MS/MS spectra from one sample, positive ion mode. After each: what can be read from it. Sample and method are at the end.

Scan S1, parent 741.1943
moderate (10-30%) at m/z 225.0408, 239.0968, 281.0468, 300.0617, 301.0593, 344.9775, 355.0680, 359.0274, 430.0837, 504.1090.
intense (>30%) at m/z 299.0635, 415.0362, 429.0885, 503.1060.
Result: Reads as siloxane background ion. Estimated probability 0.95. Retention 386 s.

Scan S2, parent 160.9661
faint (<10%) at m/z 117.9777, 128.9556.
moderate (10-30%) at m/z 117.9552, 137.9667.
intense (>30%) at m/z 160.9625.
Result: Reads as inorganic or metal-containing ion. A better scan would help confirm this. Estimated probability 0.77. Retention 395 s.

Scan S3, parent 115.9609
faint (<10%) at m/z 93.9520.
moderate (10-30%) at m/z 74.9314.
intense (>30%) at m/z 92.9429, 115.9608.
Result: Reads as inorganic or metal-containing ion. Estimated probability 0.80. Retention 400 s.

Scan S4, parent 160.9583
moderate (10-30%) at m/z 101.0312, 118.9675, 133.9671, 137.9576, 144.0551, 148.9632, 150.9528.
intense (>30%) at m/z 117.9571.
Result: Reads as inorganic or metal-containing ion. A better scan would help confirm this. Estimated probability 0.75. Retention 403 s.

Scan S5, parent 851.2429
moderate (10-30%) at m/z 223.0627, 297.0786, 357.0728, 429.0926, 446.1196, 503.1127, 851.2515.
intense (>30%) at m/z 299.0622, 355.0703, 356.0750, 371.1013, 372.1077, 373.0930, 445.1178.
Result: Reads as siloxane background ion. A better scan would help confirm this. Estimated probability 0.89. Retention 408 s.

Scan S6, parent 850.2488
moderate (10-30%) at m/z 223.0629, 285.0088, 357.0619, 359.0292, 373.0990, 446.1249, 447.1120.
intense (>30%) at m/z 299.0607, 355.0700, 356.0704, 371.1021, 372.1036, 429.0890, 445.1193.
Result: Reads as siloxane background ion. Estimated probability 0.95. Retention 409 s.

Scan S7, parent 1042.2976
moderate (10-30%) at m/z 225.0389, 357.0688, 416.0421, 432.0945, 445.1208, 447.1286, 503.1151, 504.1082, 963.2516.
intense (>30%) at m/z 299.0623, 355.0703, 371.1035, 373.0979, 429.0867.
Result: Reads as siloxane background ion. A better scan would help confirm this. Estimated probability 0.93. Retention 409 s.

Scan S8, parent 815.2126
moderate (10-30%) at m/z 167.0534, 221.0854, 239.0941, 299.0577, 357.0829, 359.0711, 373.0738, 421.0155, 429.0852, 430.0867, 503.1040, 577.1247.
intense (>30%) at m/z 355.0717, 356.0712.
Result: Reads as siloxane background ion. A better scan would help confirm this. Estimated probability 0.93. Retention 410 s.

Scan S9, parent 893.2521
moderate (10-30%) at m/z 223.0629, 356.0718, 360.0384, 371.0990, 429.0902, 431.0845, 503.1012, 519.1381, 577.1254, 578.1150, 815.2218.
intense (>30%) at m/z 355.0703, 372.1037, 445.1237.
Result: Reads as siloxane background ion. A better scan would help confirm this. Estimated probability 0.93. Retention 410 s.

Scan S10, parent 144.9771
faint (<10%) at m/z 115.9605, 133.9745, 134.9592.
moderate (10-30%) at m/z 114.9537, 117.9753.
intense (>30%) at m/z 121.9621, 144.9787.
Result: Reads as inorganic or metal-containing ion. Estimated probability 0.80. Retention 414 s.

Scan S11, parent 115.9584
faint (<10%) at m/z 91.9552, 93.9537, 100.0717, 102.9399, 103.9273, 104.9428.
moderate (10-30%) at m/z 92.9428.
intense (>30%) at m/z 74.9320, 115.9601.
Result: Reads as inorganic or metal-containing ion. Estimated probability 0.80. Retention 415 s.

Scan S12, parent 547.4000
faint (<10%) at m/z 133.9870, 194.0155, 307.1462, 324.1558, 346.1801, 378.1649, 494.0121, 501.2384, 526.8947, 530.3924.
moderate (10-30%) at m/z 193.0129 [C9H5O5+], 306.1445, 323.1487 [C17H23O6+].
intense (>30%) at m/z 305.1387 [C17H21O5+].
Result: Ion C33H55O6+, likely [M+H]+ of C33H54O6; structure open. Estimated probability 0.93. Retention 429 s.
Possible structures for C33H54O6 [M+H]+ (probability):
  Tris(2-ethylhexyl)trimellitate, CCCCC(CC)COC(=O)c1ccc(C(=O)OCC(CC)CCCC)c(C(=O)OCC(CC)CCCC)c1 (30%)
  trioctyl benzene-1,2,4-tricarboxylate, CCCCCCCCOC(=O)c1ccc(C(=O)OCCCCCCCC)c(C(=O)OCCCCCCCC)c1 (14%)
  tris(6-methylheptyl) benzene-1,2,4-tricarboxylate, CC(C)CCCCCOC(=O)c1ccc(C(=O)OCCCCCC(C)C)c(C(=O)OCCCCCC(C)C)c1 (9%)
  trioctan-2-yl benzene-1,2,4-tricarboxylate, CCCCCCC(C)OC(=O)c1ccc(C(=O)OC(C)CCCCCC)c(C(=O)OC(C)CCCCCC)c1 (4%)
  something else (43%)

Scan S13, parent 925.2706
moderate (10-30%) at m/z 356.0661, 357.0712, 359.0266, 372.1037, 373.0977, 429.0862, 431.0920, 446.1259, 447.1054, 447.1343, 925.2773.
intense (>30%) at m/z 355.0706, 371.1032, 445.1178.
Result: Reads as siloxane background ion. Estimated probability 0.95. Retention 437 s.

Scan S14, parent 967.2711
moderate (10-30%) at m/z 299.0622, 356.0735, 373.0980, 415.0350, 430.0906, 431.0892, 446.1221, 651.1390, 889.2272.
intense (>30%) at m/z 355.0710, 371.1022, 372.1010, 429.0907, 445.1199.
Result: Reads as siloxane background ion. Estimated probability 0.95. Retention 438 s.

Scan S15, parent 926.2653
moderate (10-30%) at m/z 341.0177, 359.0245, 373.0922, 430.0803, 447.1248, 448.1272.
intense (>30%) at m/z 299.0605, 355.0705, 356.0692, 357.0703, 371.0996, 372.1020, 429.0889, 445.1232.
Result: Reads as siloxane background ion. A better scan would help confirm this. Estimated probability 0.93. Retention 438 s.

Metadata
Species: Homo sapiens
Acquired on: maXis
Material: urine
Clinical group: healthy
Project: DrugMetabolism
Keywords: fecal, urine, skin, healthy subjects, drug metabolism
